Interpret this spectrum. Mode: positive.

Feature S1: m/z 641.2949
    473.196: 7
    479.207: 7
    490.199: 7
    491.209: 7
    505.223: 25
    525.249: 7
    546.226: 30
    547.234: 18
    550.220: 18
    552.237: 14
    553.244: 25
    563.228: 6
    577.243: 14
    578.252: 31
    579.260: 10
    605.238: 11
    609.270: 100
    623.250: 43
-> Best ion formula, uncertain: C36H41N4O7+. This scan alone may not settle the call. Retention 16.5 min.
Peak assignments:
  m/z 609.270 C35H37N4O6+ (CH4O lost)
  m/z 579.260 C34H35N4O5+ (C2H6O2 lost)
  m/z 578.252 C34H34N4O5+•
  m/z 553.244 C32H33N4O5+ (C4H8O2 lost)
  m/z 552.237 C32H32N4O5+•
  m/z 547.234 C33H31N4O4+ (C3H10O3 lost)
  m/z 546.226 C30H32N3O7+ (C6H9N lost)
  m/z 525.249 C31H33N4O4+
  m/z 490.199 C27H28N3O6+
  m/z 479.207 C28H31O7+
  m/z 473.196 C29H29O6+

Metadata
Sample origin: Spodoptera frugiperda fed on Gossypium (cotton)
Instrument: Q Exactive
Preparation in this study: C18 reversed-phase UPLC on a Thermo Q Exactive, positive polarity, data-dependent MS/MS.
Run details: material: larval faeces; method: C18 reversed phase UPLC, positive mode, Q Exactive
Data set: Massive Cotton pos gutcontent faeces
